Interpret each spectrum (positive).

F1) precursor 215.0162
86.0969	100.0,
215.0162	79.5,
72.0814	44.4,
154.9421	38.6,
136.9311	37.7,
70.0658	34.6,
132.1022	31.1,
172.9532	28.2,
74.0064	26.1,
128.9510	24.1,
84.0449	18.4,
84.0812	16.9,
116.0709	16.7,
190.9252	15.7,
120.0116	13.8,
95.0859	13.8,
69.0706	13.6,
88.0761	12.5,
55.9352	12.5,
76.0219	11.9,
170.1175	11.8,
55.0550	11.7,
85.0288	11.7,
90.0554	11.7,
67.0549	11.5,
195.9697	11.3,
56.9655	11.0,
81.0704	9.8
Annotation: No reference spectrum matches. No confident formula. Low-mass fragments fit 85.0288 C4H5O2+. It comes off at 31 s.

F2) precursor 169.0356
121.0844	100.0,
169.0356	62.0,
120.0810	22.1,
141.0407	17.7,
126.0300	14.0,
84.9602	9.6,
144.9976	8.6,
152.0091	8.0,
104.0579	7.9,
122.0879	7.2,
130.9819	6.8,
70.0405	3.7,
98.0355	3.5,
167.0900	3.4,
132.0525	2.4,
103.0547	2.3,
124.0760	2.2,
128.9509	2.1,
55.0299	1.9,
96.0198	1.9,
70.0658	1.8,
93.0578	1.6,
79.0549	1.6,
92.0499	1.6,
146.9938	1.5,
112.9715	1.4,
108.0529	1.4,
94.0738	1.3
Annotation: Best ion formula, uncertain: C5H5N4O3+. Some main peaks are unassigned, so the spectrum may be mixed. It comes off at 31 s.

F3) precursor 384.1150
252.0725	100.0,
162.0775	33.5,
384.1129	27.6 (C14H18N5O8+ (precursor)),
164.9191	19.6,
136.0620	18.5 (C5H6N5+ protonated adenine),
192.0517	17.9,
132.0769	17.2 (C4H10N3O2+),
184.0733	13.0 (C9H12O4+•),
104.1075	12.8,
234.0617	11.7 (C8H12NO7+ (loss of C6H6N4O)),
188.0568	11.5,
142.9480	11.1,
70.0658	10.6 (C4H8N+),
98.9848	10.5,
86.0971	8.7 (C5H12N+),
253.0754	8.6,
339.9740	8.2,
164.9309	7.3,
148.0616	7.2,
84.0813	7.2 (C5H10N+),
366.9572	7.1,
90.0554	6.7 (C3H8NO2+),
81.0339	6.5 (C5H5O+),
110.0715	6.4 (C5H8N3+),
206.0672	6.4,
130.0499	6.3 (C5H8NO3+),
74.0066	6.2,
85.0289	6.0 (C4H5O2+)
Annotation: Likely S-N6-succinyladenosine, O=C(O)CC(Nc1ncnc2c1ncn2C1OC(CO)C(O)C1O)C(=O)O (C14H17N5O8, [M+H]+). Class: Purine nucleosides. It comes off at 32 s.
Structure candidates for C14H17N5O8 [M+H]+, most likely first: 80% S-N6-succinyladenosine, O=C(O)CC(Nc1ncnc2c1ncn2C1OC(CO)C(O)C1O)C(=O)O; 20% not listed

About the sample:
Organism or sample type: Mus musculus
Instrument: Q Exactive
Latitude and longitude as deposited: 35.19 N, 97.44 W
Method: C8 column, positive mode, Q Exactive
Material: heart slices
Extract: methanol-water (1:1)
Study: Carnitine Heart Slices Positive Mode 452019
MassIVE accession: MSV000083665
